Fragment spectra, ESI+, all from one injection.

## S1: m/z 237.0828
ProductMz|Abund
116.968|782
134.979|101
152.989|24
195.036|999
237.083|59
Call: Probably not a sample metabolite as such: calcium adduct ion, CaC8H21O3S+. (p = 0.93). Observed at 22.9 min.

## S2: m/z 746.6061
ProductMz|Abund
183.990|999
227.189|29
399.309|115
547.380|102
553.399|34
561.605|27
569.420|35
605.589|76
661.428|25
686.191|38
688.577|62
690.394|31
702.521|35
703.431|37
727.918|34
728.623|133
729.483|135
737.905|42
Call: Tentative composition C42H85NO7P+. Much of the strong signal is not assigned to this ion. Observed at 23.5 min.

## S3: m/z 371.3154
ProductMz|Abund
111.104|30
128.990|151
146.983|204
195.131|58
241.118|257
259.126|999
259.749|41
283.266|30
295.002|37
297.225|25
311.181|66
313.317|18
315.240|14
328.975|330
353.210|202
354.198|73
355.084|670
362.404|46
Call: Ion formula C22H43O4+; adduct and structure open. This scan alone may not settle the call. Much of the strong signal is not assigned to this ion. Observed at 23.0 min.

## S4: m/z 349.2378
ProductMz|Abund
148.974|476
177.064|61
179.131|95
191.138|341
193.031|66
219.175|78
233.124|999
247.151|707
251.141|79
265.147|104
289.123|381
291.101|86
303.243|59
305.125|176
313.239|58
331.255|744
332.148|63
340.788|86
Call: Ion formula C21H33O4+; adduct and structure open. This scan alone may not settle the call. Much of the strong signal is not assigned to this ion. Observed at 22.6 min.

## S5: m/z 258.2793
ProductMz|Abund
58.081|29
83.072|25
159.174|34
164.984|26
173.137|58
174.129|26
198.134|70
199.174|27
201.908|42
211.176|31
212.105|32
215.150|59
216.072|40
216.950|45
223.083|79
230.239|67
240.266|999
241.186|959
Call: Tentative composition C16H36NO+. Observed at 22.6 min.

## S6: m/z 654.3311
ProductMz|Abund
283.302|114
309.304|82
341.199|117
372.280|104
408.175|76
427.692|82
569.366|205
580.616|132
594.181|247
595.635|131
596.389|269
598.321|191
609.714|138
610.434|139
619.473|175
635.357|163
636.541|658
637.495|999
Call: Tentative composition C33H54NO8P2+. This scan alone may not settle the call. Much of the strong signal is not assigned to this ion. Observed at 23.2 min.

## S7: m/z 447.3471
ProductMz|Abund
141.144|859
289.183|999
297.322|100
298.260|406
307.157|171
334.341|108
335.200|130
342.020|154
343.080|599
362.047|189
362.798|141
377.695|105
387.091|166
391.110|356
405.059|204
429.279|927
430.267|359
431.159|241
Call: Tentative composition C28H47O4+. Observed at 23.3 min.

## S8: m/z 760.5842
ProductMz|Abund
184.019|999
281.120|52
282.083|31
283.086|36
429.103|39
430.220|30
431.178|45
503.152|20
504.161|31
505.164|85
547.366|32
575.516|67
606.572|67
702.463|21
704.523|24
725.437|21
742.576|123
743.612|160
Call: Tentative composition C42H83NO8P+. This scan alone may not settle the call. Much of the strong signal is not assigned to this ion. Observed at 23.4 min.

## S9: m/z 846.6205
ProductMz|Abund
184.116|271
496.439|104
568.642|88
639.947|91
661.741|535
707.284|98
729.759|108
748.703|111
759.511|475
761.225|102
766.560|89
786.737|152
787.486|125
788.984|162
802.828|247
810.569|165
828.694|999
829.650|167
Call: Tentative composition C46H89NO10P+. This scan alone may not settle the call. Much of the strong signal is not assigned to this ion. Observed at 23.5 min.

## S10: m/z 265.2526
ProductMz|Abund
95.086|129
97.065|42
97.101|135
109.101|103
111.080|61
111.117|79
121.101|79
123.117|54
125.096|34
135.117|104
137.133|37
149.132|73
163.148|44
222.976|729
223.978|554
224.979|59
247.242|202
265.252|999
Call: Ion formula C18H33O+; adduct and structure open. Observed at 23.1 min.

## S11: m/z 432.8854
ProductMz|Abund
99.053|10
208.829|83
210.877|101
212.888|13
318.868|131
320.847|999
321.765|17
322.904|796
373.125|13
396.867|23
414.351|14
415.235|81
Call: Reads as inorganic or metal-containing ion. (p = 0.80). Observed at 23.3 min.

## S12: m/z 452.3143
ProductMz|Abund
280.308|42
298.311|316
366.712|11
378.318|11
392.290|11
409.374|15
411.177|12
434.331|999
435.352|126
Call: Ion formula C22H47NO6P+; adduct and structure open. This scan alone may not settle the call. Much of the strong signal is not assigned to this ion. Observed at 22.7 min.

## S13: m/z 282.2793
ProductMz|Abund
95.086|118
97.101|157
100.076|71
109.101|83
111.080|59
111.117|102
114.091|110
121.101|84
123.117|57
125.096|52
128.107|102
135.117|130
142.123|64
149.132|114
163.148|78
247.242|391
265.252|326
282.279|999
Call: Tentatively the lipid FA 18:1 amide (C18H35NO, [M+H]+). (p = 0.61). Observed at 23.0 min.
Peaks:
  m/z 95.086 C7H11+
  m/z 97.101 C7H13+
  m/z 100.076 C5H10NO+
  m/z 109.101 C8H13+
  m/z 111.080 C7H11O+
  m/z 111.117 C8H15+
  m/z 114.091 C6H12NO+
  m/z 121.101 C9H13+
  m/z 123.117 C9H15+
  m/z 125.096 C8H13O+
  m/z 128.107 C7H14NO+
  m/z 135.117 C10H15+
  m/z 142.123 C8H16NO+
  m/z 149.132 C11H17+
  m/z 247.242 C18H31+ (H2O + NH3 lost)
  m/z 265.252 C18H33O+ (NH3 lost)
  m/z 282.279 C18H36NO+ (precursor)

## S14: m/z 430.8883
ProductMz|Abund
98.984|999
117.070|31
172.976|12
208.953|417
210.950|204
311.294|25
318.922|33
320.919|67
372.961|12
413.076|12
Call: Reads as inorganic or metal-containing ion. (p = 0.80). Observed at 23.1 min.

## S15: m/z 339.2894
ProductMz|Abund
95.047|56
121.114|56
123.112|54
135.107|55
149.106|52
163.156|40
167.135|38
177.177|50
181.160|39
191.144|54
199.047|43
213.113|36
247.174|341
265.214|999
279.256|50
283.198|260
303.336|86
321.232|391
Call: Ion formula C21H39O3+; adduct and structure open. This scan alone may not settle the call. Observed at 23.5 min.

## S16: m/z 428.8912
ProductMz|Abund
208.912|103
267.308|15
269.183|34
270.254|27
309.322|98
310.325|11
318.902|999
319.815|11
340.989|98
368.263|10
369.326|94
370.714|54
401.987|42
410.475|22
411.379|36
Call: Ion formula C9H16Cl6O4P+; adduct and structure open. This scan alone may not settle the call. Much of the strong signal is not assigned to this ion. Observed at 23.5 min.

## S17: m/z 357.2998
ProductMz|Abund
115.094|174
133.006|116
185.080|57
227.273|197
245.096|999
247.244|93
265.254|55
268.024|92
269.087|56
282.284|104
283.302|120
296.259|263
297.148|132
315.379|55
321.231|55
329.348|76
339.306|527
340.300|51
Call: Tentative composition C21H41O4+. This scan alone may not settle the call. Much of the strong signal is not assigned to this ion. Observed at 23.0 min.

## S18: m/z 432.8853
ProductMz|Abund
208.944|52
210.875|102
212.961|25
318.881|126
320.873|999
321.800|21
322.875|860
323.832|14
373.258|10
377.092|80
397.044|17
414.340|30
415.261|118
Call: Reads as inorganic or metal-containing ion. (p = 0.80). Observed at 22.3 min.

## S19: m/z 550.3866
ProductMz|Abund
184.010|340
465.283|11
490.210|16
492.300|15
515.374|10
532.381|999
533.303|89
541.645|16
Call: Tentative composition C28H57NO7P+. This scan alone may not settle the call. Observed at 22.8 min.

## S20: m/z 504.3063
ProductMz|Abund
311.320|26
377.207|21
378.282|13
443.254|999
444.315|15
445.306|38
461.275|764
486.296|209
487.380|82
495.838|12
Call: Likely the lipid LPE 18:0 (C23H48NO7P, [M+Na]+). This scan alone may not settle the call. (p = 0.89). Observed at 22.6 min.
Peaks:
  m/z 443.254 C21H41NaO6P+ (C2H7NO lost)
  m/z 486.296 C23H46NNaO6P+ (H2O lost)

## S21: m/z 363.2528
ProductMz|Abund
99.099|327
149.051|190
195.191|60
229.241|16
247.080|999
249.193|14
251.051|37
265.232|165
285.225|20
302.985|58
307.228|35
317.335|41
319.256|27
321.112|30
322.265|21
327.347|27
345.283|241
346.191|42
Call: Tentative composition C22H35O4+. This scan alone may not settle the call. Much of the strong signal is not assigned to this ion. Observed at 23.3 min.

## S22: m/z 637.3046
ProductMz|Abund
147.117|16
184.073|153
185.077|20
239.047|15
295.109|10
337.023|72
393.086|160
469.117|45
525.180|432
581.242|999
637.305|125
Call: Tentative composition C33H51O8P2+. Another ion of the same compound would help confirm this. (p = 0.65). Observed at 23.1 min.
Peaks:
  m/z 184.073 C9H12O4+•
  m/z 337.023 C11H15O8P2+
  m/z 393.086 C15H23O8P2+
  m/z 469.117 C21H27O8P2+
  m/z 525.180 C25H35O8P2+
  m/z 581.242 C29H43O8P2+ (C4H8 lost)
  m/z 637.305 C33H51O8P2+ (precursor)

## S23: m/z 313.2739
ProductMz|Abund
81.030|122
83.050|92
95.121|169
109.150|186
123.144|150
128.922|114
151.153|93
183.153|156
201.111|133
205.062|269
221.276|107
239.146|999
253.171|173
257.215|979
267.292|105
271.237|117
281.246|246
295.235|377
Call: Ion formula C19H37O3+; adduct and structure open. This scan alone may not settle the call. Observed at 22.6 min.

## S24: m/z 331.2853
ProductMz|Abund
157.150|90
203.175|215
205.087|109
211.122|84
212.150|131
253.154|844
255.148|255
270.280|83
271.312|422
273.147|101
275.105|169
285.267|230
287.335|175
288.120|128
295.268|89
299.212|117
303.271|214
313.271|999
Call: Tentative composition C19H39O4+. This scan alone may not settle the call. Much of the strong signal is not assigned to this ion. Observed at 22.7 min.

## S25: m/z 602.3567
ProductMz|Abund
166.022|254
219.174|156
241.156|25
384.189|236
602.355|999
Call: Likely Cn1c(=O)n(Cc2cc(C(C)(C)C)c(O)c(C(C)(C)C)c2)c(=O)n(Cc2cc(C(C)(C)C)c(O)c(C(C)(C)C)c2)c1=O (C34H49N3O5, [M+Na]+). Likely class: Benzene and substituted derivatives. (p = 0.77). Observed at 23.9 min.
Possible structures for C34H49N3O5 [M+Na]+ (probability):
  Cn1c(=O)n(Cc2cc(C(C)(C)C)c(O)c(C(C)(C)C)c2)c(=O)n(Cc2cc(C(C)(C)C)c(O)c(C(C)(C)C)c2)c1=O: 77%
  something else: 23%
Peaks:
  m/z 166.022 C4H5N3NaO3+
  m/z 219.174 C15H23O+ from *Cc1cc(C(C)(C)C)c(O)c(C(C)(C)C)c1
  m/z 241.156 C15H22NaO+
  m/z 384.189 C19H27N3NaO4+
  m/z 602.355 C34H49N3NaO5+ (precursor)

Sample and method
Organism: Homo sapiens
Instrument: LTQ Orbitrap Velos
Study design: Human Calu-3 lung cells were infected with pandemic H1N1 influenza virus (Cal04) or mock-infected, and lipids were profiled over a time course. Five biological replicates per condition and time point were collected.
Run details: strain: Calu-3; treatment: mock infection; extract: MPLEx chloroform/methanol, organic phase (lipids); method: lipidomics LC-MS/MS, positive mode, C18 column, LTQ Orbitrap Velos; material: cultured lung cells, lipid extract; time: 7 h
Title: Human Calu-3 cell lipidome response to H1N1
